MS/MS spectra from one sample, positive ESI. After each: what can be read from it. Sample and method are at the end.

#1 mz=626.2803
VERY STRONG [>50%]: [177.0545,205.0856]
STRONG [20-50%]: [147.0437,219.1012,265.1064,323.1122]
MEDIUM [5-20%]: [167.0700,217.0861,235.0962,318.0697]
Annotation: Best ion formula, uncertain: C30H44NO13+. RT = 4.6 min.
Fragment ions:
- m/z 323.1122 C16H19O7+
- m/z 265.1064 C14H17O5+
- m/z 235.0962 C13H15O4+
- m/z 219.1012 C13H15O3+
- m/z 217.0861 C13H13O3+
- m/z 205.0856 C12H13O3+
- m/z 177.0545 C10H9O3+
- m/z 167.0700 C9H11O3+
- m/z 147.0437 C9H7O2+

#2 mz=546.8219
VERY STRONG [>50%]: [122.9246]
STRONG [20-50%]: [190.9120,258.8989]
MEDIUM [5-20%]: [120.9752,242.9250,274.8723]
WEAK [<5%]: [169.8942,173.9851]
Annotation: Reads as inorganic or metal-containing ion. RT = 1.8 min

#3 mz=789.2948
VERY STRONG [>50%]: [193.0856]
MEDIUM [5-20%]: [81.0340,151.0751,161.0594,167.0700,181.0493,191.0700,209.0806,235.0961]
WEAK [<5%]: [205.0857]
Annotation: Best ion formula, uncertain: C39H49O17+. Likely class: Lignan glycosides. A better scan would help confirm this. RT = 5.0 min.
Fragment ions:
- m/z 235.0961 C13H15O4+
- m/z 209.0806 C11H13O4+
- m/z 205.0857 C12H13O3+
- m/z 193.0856 C11H13O3+
- m/z 191.0700 C11H11O3+
- m/z 181.0493 C9H9O4+
- m/z 167.0700 C9H11O3+
- m/z 161.0594 C10H9O2+
- m/z 151.0751 C9H11O2+
- m/z 81.0340 C5H5O+

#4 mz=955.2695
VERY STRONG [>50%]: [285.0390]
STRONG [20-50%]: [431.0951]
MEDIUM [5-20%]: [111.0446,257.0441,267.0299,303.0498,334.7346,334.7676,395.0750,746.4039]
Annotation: Tentatively COc1cc(-c2oc3cc(OC4OC(CO)C(O)C(O)C4O)cc(O)c3c(=O)c2OC2OC(COC3OC(C)C(O)C(O)C3O)C(O)C(OC3OC(C)C(O)C(O)C3O)C2O)ccc1O or a related isomer (C40H52O25, [M+Na]+). Another ion of the same compound would help confirm this. RT = 3.5 min.
Fragment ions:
- m/z 431.0951 C19H20NaO10+
- m/z 303.0498 C15H11O7+
- m/z 285.0390 C15H9O6+
- m/z 257.0441 C14H9O5+
- m/z 111.0446 C6H7O2+

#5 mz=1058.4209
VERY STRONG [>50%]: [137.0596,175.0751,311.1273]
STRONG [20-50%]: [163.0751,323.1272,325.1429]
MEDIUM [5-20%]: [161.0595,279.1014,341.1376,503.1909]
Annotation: Best ion formula, uncertain: C52H68NO22+. RT = 4.7 min.
Fragment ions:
- m/z 503.1909 C26H31O10+
- m/z 341.1376 C20H21O5+
- m/z 325.1429 C20H21O4+
- m/z 323.1272 C20H19O4+
- m/z 311.1273 C19H19O4+
- m/z 279.1014 C18H15O3+
- m/z 175.0751 C11H11O2+
- m/z 163.0751 C10H11O2+
- m/z 161.0595 C10H9O2+
- m/z 137.0596 C8H9O2+

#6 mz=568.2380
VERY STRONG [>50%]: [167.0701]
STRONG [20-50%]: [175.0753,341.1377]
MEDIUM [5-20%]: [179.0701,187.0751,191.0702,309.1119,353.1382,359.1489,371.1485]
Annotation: Tentatively Scorzonoside, COc1cc(C2Oc3c(OC)cc(C=CCO)cc3C2CO)cc(OC)c1OC1OC(CO)C(O)C(O)C1O or a related isomer (C27H34O12, [M+NH4]+). RT = 4.4 min.
Fragment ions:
- m/z 371.1485 C21H23O6+
- m/z 359.1489 C20H23O6+
- m/z 341.1377 C20H21O5+
- m/z 309.1119 C19H17O4+
- m/z 191.0702 C11H11O3+
- m/z 187.0751 C12H11O2+
- m/z 179.0701 C10H11O3+
- m/z 175.0753 C11H11O2+
- m/z 167.0701 C9H11O3+
Possible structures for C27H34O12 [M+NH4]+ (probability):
- Scorzonoside, COc1cc(C2Oc3c(OC)cc(C=CCO)cc3C2CO)cc(OC)c1OC1OC(CO)C(O)C(O)C1O (0.13)
- COc1cc(C2Oc3c(OC)cc(C=CCO)cc3C2COC2OC(CO)C(O)C(O)C2O)cc(OC)c1O (0.04)
- something else (0.83)

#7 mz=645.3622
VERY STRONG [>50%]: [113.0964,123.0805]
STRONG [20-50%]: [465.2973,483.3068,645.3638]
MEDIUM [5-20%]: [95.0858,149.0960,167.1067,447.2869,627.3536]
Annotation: Best ion formula, uncertain: C36H53O10+. Likely class: Steroids and steroid derivatives. RT = 4.9 min.
Fragment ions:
- m/z 645.3638 C36H53O10+ precursor
- m/z 627.3536 C36H51O9+
- m/z 167.1067 C10H15O2+
- m/z 149.0960 C10H13O+
- m/z 123.0805 C8H11O+
- m/z 113.0964 C7H13O+
- m/z 95.0858 C7H11+

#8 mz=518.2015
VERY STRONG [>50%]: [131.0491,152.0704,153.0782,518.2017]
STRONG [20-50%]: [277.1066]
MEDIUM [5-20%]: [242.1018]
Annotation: Formula candidates: C26H32NO10+ (score 0.83, explains 100%). If C26H32NO10+: peaks explained: 277.1066 C15H17O5+, 242.1018 C11H16NO5+, 152.0704 C8H10NO2+, 131.0491 C9H7O+. RT = 4.2 min

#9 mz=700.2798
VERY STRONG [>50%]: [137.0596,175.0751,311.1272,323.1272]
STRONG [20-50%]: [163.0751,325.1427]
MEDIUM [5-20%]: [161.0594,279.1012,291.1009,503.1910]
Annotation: Tentatively COc1cc(C2Oc3c(OC)cc(C=CCOC4OC(CO)C(O)C(O)C4O)cc3C2CO)ccc1OC1OC(CO)C(O)C(O)C1O or a related isomer (C32H42O16, [M+NH4]+). Likely class: 2-arylbenzofuran flavonoids. RT = 4.2 min.
Fragment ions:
- m/z 503.1910 C26H31O10+
- m/z 325.1427 C20H21O4+
- m/z 323.1272 C20H19O4+
- m/z 311.1272 C19H19O4+
- m/z 291.1009 C19H15O3+
- m/z 279.1012 C18H15O3+
- m/z 175.0751 C11H11O2+
- m/z 163.0751 C10H11O2+
- m/z 161.0594 C10H9O2+
- m/z 137.0596 C8H9O2+

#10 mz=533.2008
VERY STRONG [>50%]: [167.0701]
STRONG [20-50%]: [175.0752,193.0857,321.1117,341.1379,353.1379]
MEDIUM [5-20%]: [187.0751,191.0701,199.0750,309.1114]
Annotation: Tentatively COc1cc(C2Oc3c(OC)cc(C=CCO)cc3C2COC2OC(CO)C(O)C(O)C2O)cc(OC)c1O or a related isomer (C27H34O12, [M+H-H2O]+). RT = 4.7 min.
Fragment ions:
- m/z 353.1379 C21H21O5+
- m/z 341.1379 C20H21O5+
- m/z 321.1117 C20H17O4+
- m/z 309.1114 C19H17O4+
- m/z 199.0750 C13H11O2+
- m/z 193.0857 C11H13O3+
- m/z 191.0701 C11H11O3+
- m/z 187.0751 C12H11O2+
- m/z 175.0752 C11H11O2+
- m/z 167.0701 C9H11O3+

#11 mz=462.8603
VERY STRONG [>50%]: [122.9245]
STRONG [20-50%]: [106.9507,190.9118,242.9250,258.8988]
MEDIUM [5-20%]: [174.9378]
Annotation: Reads as inorganic or metal-containing ion. RT = 1.8 min

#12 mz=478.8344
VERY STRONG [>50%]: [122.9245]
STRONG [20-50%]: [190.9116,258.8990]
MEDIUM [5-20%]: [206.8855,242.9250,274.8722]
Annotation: Reads as inorganic or metal-containing ion. RT = 1.8 min

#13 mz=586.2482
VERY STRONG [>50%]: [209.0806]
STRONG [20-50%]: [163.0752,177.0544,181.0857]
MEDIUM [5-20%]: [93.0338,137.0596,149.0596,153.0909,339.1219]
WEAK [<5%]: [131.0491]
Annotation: Tentatively Citrusin B, COc1cc(C(O)C(CO)Oc2c(OC)cc(C=CCO)cc2OC)ccc1OC1OC(CO)C(O)C(O)C1O or a related isomer (C27H36O13, [M+NH4]+). RT = 4.3 min.
Fragment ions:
- m/z 209.0806 C11H13O4+
- m/z 181.0857 C10H13O3+
- m/z 177.0544 C10H9O3+
- m/z 163.0752 C10H11O2+
- m/z 153.0909 C9H13O2+
- m/z 149.0596 C9H9O2+
- m/z 137.0596 C8H9O2+
- m/z 131.0491 C9H7O+
- m/z 93.0338 C6H5O+
Possible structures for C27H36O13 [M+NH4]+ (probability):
- Citrusin B, COc1cc(C(O)C(CO)Oc2c(OC)cc(C=CCO)cc2OC)ccc1OC1OC(CO)C(O)C(O)C1O (0.30)
- Guaiacylglycerol beta-sinapyl ether 7-O-glucoside, COc1cc(C(OC2OC(CO)C(O)C(O)C2O)C(CO)Oc2c(OC)cc(C=CCO)cc2OC)ccc1O (0.11)
- COc1cc(C(O)C(CO)Oc2c(OC)cc(C=CCOC3OC(CO)C(O)C(O)C3O)cc2OC)ccc1O (0.03)
- something else (0.56)

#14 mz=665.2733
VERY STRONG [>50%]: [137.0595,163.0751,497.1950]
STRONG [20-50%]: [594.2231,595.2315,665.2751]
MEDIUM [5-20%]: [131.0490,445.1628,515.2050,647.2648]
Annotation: Losses from the precursor: H2O to 647.2648. Formula candidates: C38H42NaO9+ (score 0.26, explains 100%); C32H45N2O11S+ (score 0.10, explains 100%). RT = 4.7 min

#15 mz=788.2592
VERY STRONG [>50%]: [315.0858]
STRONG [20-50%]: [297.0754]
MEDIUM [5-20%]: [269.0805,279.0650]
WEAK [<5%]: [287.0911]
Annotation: Ion C34H46NO20+, likely [M+NH4]+ of C34H42O20; structure open. RT = 3.8 min.
Fragment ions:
- m/z 315.0858 C17H15O6+
- m/z 297.0754 C17H13O5+
- m/z 287.0911 C16H15O5+
- m/z 279.0650 C17H11O4+
- m/z 269.0805 C16H13O4+

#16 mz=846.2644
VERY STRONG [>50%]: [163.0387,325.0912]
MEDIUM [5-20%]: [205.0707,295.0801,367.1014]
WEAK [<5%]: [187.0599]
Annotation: Tentatively O=C(C=Cc1ccc(OC2OC(CO)C(O)C(O)C2O)c(O)c1)OCC1OC(OC(=O)C=Cc2ccc(OC3OC(CO)C(O)C(O)C3O)c(O)c2)C(O)C(O)C1O or a related isomer (C36H44O22, [M+NH4]+). RT = 4.0 min.
Fragment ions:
- m/z 367.1014 C17H19O9+
- m/z 325.0912 C15H17O8+
- m/z 295.0801 C14H15O7+
- m/z 205.0707 C8H13O6+
- m/z 187.0599 C8H11O5+
- m/z 163.0387 C9H7O3+

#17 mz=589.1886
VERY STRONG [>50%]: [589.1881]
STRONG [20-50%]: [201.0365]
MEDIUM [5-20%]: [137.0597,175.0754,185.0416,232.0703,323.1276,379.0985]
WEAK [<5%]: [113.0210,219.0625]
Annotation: Ion C27H34NaO13+, likely [M+Na]+ of C27H34O13; structure open. RT = 4.5 min.
Fragment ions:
- m/z 589.1881 C27H34NaO13+ precursor
- m/z 379.0985 C16H20NaO9+
- m/z 323.1276 C20H19O4+
- m/z 232.0703 C11H13NaO4+•
- m/z 219.0625 C10H12NaO4+
- m/z 201.0365 C6H10NaO6+
- m/z 185.0416 C6H10NaO5+
- m/z 175.0754 C11H11O2+
- m/z 137.0597 C8H9O2+
- m/z 113.0210 C3H6NaO3+

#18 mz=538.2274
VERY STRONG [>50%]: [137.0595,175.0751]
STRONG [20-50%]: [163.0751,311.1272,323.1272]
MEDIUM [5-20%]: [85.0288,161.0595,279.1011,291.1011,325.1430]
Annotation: Tentatively COc1cc(C2Oc3c(OC)cc(C=CCO)cc3C2COC2OC(CO)C(O)C(O)C2O)ccc1O or a related isomer (C26H32O11, [M+NH4]+). RT = 4.7 min.
Fragment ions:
- m/z 325.1430 C20H21O4+
- m/z 311.1272 C19H19O4+
- m/z 291.1011 C19H15O3+
- m/z 279.1011 C18H15O3+
- m/z 175.0751 C11H11O2+
- m/z 163.0751 C10H11O2+
- m/z 161.0595 C10H9O2+
- m/z 137.0595 C8H9O2+
- m/z 85.0288 C4H5O2+
Possible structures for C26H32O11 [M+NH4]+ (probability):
- Dehydrodiconiferyl alcohol 4-O-beta-D-glucopyranoside, COc1cc(C2Oc3c(OC)cc(C=CCO)cc3C2CO)ccc1OC1OC(CO)C(O)C(O)C1O (0.30)
- COc1cc(C2Oc3c(OC)cc(C=CCO)cc3C2COC2OC(CO)C(O)C(O)C2O)ccc1O (0.05)
- COc1cc(C2Oc3c(OC)cc(C=CCOC4OC(CO)C(O)C(O)C4O)cc3C2CO)ccc1O (0.05)
- something else (0.60)

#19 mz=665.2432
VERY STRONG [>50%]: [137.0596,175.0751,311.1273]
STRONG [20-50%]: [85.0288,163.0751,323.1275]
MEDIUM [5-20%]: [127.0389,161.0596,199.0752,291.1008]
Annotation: Tentatively COc1cc(C2Oc3c(OC)cc(C=CCOC4OC(CO)C(O)C(O)C4O)cc3C2CO)ccc1OC1OC(CO)C(O)C(O)C1O or a related isomer (C32H42O16, [M+H-H2O]+). Likely class: 2-arylbenzofuran flavonoids. RT = 4.4 min.
Fragment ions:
- m/z 323.1275 C20H19O4+
- m/z 311.1273 C19H19O4+
- m/z 291.1008 C19H15O3+
- m/z 199.0752 C13H11O2+
- m/z 175.0751 C11H11O2+
- m/z 163.0751 C10H11O2+
- m/z 161.0596 C10H9O2+
- m/z 137.0596 C8H9O2+
- m/z 127.0389 C6H7O3+
- m/z 85.0288 C4H5O2+

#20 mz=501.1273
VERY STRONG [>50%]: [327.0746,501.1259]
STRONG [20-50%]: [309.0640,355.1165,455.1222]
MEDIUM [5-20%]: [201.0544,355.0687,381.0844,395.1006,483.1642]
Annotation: Losses from the precursor: CH2O2 to 455.1222, C6H10O4 to 355.0687. Formula candidates: C21H26ClN2O10+ (score 0.10, explains 95%). RT = 3.9 min

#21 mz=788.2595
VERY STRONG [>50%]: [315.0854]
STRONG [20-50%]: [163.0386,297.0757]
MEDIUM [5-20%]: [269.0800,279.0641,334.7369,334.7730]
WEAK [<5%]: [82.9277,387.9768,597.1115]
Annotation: Ion C34H46NO20+, likely [M+NH4]+ of C34H42O20; structure open. RT = 3.4 min.
Fragment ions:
- m/z 597.1115 C25H25O17+
- m/z 315.0854 C17H15O6+
- m/z 297.0757 C17H13O5+
- m/z 279.0641 C17H11O4+
- m/z 269.0800 C16H13O4+
- m/z 163.0386 C9H7O3+

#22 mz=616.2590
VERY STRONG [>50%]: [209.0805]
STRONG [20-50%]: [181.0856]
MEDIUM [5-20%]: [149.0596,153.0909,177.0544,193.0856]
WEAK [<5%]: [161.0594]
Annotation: Tentatively COc1cc(C=CCO)cc(OC)c1OC(CO)C(O)c1cc(OC)c(OC2OC(CO)C(O)C(O)C2O)c(OC)c1 or a related isomer (C28H38O14, [M+NH4]+). RT = 4.2 min.
Fragment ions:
- m/z 209.0805 C11H13O4+
- m/z 193.0856 C11H13O3+
- m/z 181.0856 C10H13O3+
- m/z 177.0544 C10H9O3+
- m/z 161.0594 C10H9O2+
- m/z 153.0909 C9H13O2+
- m/z 149.0596 C9H9O2+
Possible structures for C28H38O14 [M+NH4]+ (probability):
- COc1cc(C=CCO)cc(OC)c1OC(CO)C(O)c1cc(OC)c(OC2OC(CO)C(O)C(O)C2O)c(OC)c1 (0.11)
- COc1cc(C(O)C(COC2OC(CO)C(O)C(O)C2O)Oc2c(OC)cc(C=CCO)cc2OC)cc(OC)c1O (0.09)
- COc1cc(C(O)C(CO)Oc2c(OC)cc(C=CCOC3OC(CO)C(O)C(O)C3O)cc2OC)cc(OC)c1O (0.04)
- COc1cc(C(O)C(COC2C(O)OC(CO)C(O)C2O)Oc2c(OC)cc(C=CCO)cc2OC)cc(OC)c1O (0.03)
- something else (0.73)

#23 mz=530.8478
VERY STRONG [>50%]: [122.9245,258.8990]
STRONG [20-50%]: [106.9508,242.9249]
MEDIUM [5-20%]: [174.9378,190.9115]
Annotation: Reads as inorganic or metal-containing ion. RT = 1.8 min

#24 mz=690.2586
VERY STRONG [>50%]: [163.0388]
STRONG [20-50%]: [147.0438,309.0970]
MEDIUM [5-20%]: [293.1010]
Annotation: Best ion formula, uncertain: C30H44NO17+. A better scan would help confirm this. RT = 3.4 min.
Fragment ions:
- m/z 309.0970 C15H17O7+
- m/z 293.1010 C15H17O6+
- m/z 163.0388 C9H7O3+
- m/z 147.0438 C9H7O2+

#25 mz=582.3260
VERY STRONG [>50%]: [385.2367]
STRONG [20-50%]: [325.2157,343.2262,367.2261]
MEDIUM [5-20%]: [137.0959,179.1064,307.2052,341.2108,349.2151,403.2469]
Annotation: Tentatively CC(=O)C1C(O)CC2(C)C3CC=C4C(CC(OC5OC(CO)C(O)C(O)C5O)C(=O)C4(C)C)C3(C)C(=O)CC12C or a related isomer (C30H44O10, [M+NH4]+). RT = 5.1 min.
Fragment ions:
- m/z 403.2469 C24H35O5+
- m/z 385.2367 C24H33O4+
- m/z 343.2262 C22H31O3+
- m/z 341.2108 C22H29O3+
- m/z 325.2157 C22H29O2+
- m/z 307.2052 C22H27O+
- m/z 179.1064 C11H15O2+
- m/z 137.0959 C9H13O+
Possible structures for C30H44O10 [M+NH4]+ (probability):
- CC(=O)C1C(O)CC2(C)C3CC=C4C(CC(OC5OC(CO)C(O)C(O)C5O)C(=O)C4(C)C)C3(C)C(=O)CC12C (0.39)
- something else (0.61)

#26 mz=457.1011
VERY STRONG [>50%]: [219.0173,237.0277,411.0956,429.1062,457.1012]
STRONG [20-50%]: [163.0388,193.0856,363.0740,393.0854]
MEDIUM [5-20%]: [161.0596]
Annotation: Reads as metal adduct ion. RT = 3.5 min

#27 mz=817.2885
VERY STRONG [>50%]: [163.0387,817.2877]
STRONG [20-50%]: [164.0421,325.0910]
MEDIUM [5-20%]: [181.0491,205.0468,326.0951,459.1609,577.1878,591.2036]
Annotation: Ion C38H50NaO18+, likely [M+Na]+ of C38H50O18; structure open. A better scan would help confirm this. RT = 4.6 min.
Fragment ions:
- m/z 817.2877 C38H50NaO18+ precursor
- m/z 591.2036 C27H36NaO13+
- m/z 577.1878 C26H34NaO13+
- m/z 459.1609 C22H28NaO9+
- m/z 326.0951 C22H14O3+•
- m/z 205.0468 C9H10NaO4+
- m/z 181.0491 C9H9O4+
- m/z 163.0387 C9H7O3+
Possible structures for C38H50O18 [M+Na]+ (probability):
- COc1cc(C(O)C(CO)Oc2c(OC)cc(C(O)C(CO)Oc3c(OC)cc(C=CCO)cc3OC)cc2OC)ccc1OC1OC(CO)C(O)C(O)C1O (in silico) (0.10)
- something else (0.90)

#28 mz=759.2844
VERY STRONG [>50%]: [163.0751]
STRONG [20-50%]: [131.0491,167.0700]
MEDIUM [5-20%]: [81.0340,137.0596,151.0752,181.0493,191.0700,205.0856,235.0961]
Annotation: Best ion formula, uncertain: C38H47O16+. A better scan would help confirm this. RT = 5.1 min.
Fragment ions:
- m/z 235.0961 C13H15O4+
- m/z 205.0856 C12H13O3+
- m/z 191.0700 C11H11O3+
- m/z 181.0493 C9H9O4+
- m/z 167.0700 C9H11O3+
- m/z 163.0751 C10H11O2+
- m/z 151.0752 C9H11O2+
- m/z 137.0596 C8H9O2+
- m/z 131.0491 C9H7O+
- m/z 81.0340 C5H5O+

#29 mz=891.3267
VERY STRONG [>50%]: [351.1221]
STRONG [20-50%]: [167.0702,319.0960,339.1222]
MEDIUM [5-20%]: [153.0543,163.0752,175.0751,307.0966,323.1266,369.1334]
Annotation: Best ion formula, uncertain: C43H55O20+. RT = 4.4 min.
Fragment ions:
- m/z 369.1334 C21H21O6+
- m/z 351.1221 C21H19O5+
- m/z 339.1222 C20H19O5+
- m/z 323.1266 C20H19O4+
- m/z 319.0960 C20H15O4+
- m/z 307.0966 C19H15O4+
- m/z 175.0751 C11H11O2+
- m/z 167.0702 C9H11O3+
- m/z 163.0752 C10H11O2+
- m/z 153.0543 C8H9O3+

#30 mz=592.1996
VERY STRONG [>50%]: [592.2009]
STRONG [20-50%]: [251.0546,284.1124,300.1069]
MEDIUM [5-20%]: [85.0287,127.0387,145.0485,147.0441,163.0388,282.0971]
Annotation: Best ion formula, uncertain: C26H35NNaO13+. Another ion of the same compound would help confirm this. RT = 2.0 min.
Fragment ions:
- m/z 592.2009 C26H35NNaO13+ precursor
- m/z 284.1124 C13H18NO6+
- m/z 282.0971 C13H16NO6+
- m/z 251.0546 C12H11O6+
- m/z 163.0388 C9H7O3+
- m/z 147.0441 C9H7O2+
- m/z 127.0387 C6H7O3+
- m/z 85.0287 C4H5O2+

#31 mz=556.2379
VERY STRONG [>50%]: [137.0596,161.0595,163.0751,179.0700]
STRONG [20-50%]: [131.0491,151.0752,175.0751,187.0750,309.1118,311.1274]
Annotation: Tentatively COc1cc(C(OC2OC(CO)C(O)C(O)C2O)C(CO)Oc2ccc(C=CCO)cc2OC)ccc1O or a related isomer (C26H34O12, [M+NH4]+). RT = 3.8 min.
Fragment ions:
- m/z 187.0750 C12H11O2+
- m/z 179.0700 C10H11O3+
- m/z 175.0751 C11H11O2+
- m/z 163.0751 C10H11O2+
- m/z 161.0595 C10H9O2+
- m/z 151.0752 C9H11O2+
- m/z 137.0596 C8H9O2+
- m/z 131.0491 C9H7O+
Possible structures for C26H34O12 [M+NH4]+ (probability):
- Citrusin A, COc1cc(C=CCO)ccc1OC(CO)C(O)c1ccc(OC2OC(CO)C(O)C(O)C2O)c(OC)c1 (0.30)
- COc1ccc(C(OC2OC(CO)C(O)C(O)C2O)C(CO)Oc2ccc(C=CCO)cc2OC)cc1O (0.13)
- COc1cc(C(OC2OC(CO)C(O)C(O)C2O)C(CO)Oc2ccc(C=CCO)cc2OC)ccc1O (0.11)
- COc1cc(C(O)C(CO)Oc2ccc(C=CCOC3OC(CO)C(O)C(O)C3O)cc2OC)ccc1O (0.07)
- COc1cc(C(O)C(COC2OC(CO)C(O)C(O)C2O)Oc2ccc(C=CCO)cc2OC)ccc1O (0.07)
- something else (0.32)

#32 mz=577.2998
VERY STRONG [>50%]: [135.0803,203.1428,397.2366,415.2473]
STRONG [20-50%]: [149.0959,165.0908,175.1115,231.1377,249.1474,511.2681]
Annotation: Best ion formula, uncertain: C31H45O10+. RT = 4.6 min.
Fragment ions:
- m/z 511.2681 C30H39O7+
- m/z 415.2473 C25H35O5+
- m/z 397.2366 C25H33O4+
- m/z 231.1377 C15H19O2+
- m/z 203.1428 C14H19O+
- m/z 175.1115 C12H15O+
- m/z 165.0908 C10H13O2+
- m/z 149.0959 C10H13O+
- m/z 135.0803 C9H11O+

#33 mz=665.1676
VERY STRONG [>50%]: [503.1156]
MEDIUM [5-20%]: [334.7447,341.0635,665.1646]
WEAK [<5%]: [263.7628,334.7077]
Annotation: Best ion formula, uncertain: C28H34NaO17+. RT = 3.2 min.
Fragment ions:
- m/z 665.1646 C28H34NaO17+ precursor
- m/z 503.1156 C22H24NaO12+
- m/z 341.0635 C16H14NaO7+

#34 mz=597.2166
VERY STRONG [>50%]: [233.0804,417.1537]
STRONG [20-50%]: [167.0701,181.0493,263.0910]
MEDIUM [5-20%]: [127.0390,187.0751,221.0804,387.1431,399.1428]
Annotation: Tentatively COc1cc(C(=O)C2COC(c3cc(OC)c(OC4OC(CO)C(O)C(O)C4O)c(OC)c3)C2CO)cc(OC)c1O or a related isomer (C28H36O14, [M+H]+). Likely class: Lignan glycosides. RT = 4.6 min.
Fragment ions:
- m/z 417.1537 C22H25O8+
- m/z 399.1428 C22H23O7+
- m/z 387.1431 C21H23O7+
- m/z 263.0910 C14H15O5+
- m/z 233.0804 C13H13O4+
- m/z 221.0804 C12H13O4+
- m/z 187.0751 C12H11O2+
- m/z 181.0493 C9H9O4+
- m/z 167.0701 C9H11O3+
- m/z 127.0390 C6H7O3+

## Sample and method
Species: Veronicastrum virginicum
Acquired on: Orbitrap Fusion
Study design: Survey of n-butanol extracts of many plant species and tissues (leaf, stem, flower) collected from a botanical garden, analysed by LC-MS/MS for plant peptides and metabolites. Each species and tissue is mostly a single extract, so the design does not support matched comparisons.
Setting: botanical garden, adult live plants
Material: stem
Data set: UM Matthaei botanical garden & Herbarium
Tags: Plant peptides
